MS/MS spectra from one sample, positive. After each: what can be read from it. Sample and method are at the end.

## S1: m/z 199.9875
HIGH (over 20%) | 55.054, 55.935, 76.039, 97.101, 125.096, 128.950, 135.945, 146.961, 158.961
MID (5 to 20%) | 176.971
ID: Probably not a sample metabolite as such: iron adduct ion, FeC5H8N2O3+. Confidence 0.96. RT = 4.9 min

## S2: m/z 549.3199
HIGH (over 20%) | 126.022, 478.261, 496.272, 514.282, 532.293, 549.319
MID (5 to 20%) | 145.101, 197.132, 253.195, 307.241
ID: [M+NH4]+ of C26H45NO8S; a weak lead is CC(CC(O)C(=O)NCCS(=O)(=O)O)C1CCC2C3C(O)CC4CC(O)CCC4(C)C3CC(O)C12C or something close to it. Confidence 0.51. RT = 5.0 min.
Peaks:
- m/z 126.022 C2H8NO3S+
- m/z 145.101 C11H13+
- m/z 197.132 C15H17+
- m/z 253.195 C19H25+
- m/z 478.261 C26H40NO5S+ loss of H9NO3
- m/z 496.272 C26H42NO6S+ loss of 2 H2O + NH3
- m/z 514.282 C26H44NO7S+ loss of H2O + NH3
- m/z 532.293 C26H46NO8S+ loss of NH3
- m/z 549.319 precursor
Chance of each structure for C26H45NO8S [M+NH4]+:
- 0.25 CC(CC(O)C(=O)NCCS(=O)(=O)O)C1CCC2C3C(O)CC4CC(O)CCC4(C)C3CC(O)C12C
- 0.07 CC(CC(O)C(=O)NCCS(=O)(=O)O)C1CC(O)C2C3C(O)CC4CC(O)CCC4(C)C3CCC12C
- 0.68 not listed

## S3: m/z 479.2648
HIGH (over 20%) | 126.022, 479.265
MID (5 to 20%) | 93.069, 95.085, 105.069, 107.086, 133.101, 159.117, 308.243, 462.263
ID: Best ion formula, uncertain: C26H40NO5S+. The selected precursor is its M+1 isotope peak. Confidence 0.86. RT = 5.0 min

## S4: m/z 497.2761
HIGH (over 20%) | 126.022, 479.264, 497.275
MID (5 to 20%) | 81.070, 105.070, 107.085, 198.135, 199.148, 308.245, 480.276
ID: Best ion formula, uncertain: C26H42NO6S+. The selected precursor is its M+1 isotope peak. RT = 5.0 min

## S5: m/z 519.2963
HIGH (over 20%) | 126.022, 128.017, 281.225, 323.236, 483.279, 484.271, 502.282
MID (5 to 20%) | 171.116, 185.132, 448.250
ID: Small ions: 171.116 C13H15+. Formula: undetermined. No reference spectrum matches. RT = 4.9 min

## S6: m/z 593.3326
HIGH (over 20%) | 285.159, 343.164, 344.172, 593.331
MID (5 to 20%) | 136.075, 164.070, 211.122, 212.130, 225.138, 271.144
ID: C33H45N4O6+; most likely C33H44N4O6 as [M+H]+. No structure assigned. Confidence 0.73. RT = 4.9 min.
Peaks:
- m/z 136.075 C8H10NO+
- m/z 164.070 C9H10NO2+
- m/z 211.122 C14H15N2+
- m/z 225.138 C15H17N2+
- m/z 271.144 C16H19N2O2+
- m/z 285.159 C17H21N2O2+
- m/z 343.164 C19H23N2O4+
- m/z 344.172 C19H24N2O4+•
- m/z 593.331 precursor
Chance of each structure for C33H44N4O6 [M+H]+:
- 0.17 CCC1=C(C)C(CC2=NC(=Cc3[nH]c(CC4NC(=O)C(C)C4CC)c(C)c3CCC(=O)O)C(CCC(=O)O)=C2C)NC1=O (in silico)
- 0.83 not listed

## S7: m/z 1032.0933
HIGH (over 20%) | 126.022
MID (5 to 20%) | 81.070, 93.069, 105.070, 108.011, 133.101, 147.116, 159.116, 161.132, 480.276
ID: Small ions: 161.132 C12H17+, 159.116 C12H15+, 147.116 C11H15+, 133.101 C10H13+, 105.070 C8H9+, 93.069 C7H9+, 81.070 C6H9+. Formula: undetermined. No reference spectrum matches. RT = 4.9 min

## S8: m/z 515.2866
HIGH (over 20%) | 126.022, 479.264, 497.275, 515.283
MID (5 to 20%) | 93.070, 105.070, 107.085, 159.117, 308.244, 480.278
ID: Best ion formula, uncertain: C26H44NO7S+. The selected precursor is its M+1 isotope peak. RT = 5.0 min

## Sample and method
Source: Mus musculus
MS platform: Q Exactive
Dataset: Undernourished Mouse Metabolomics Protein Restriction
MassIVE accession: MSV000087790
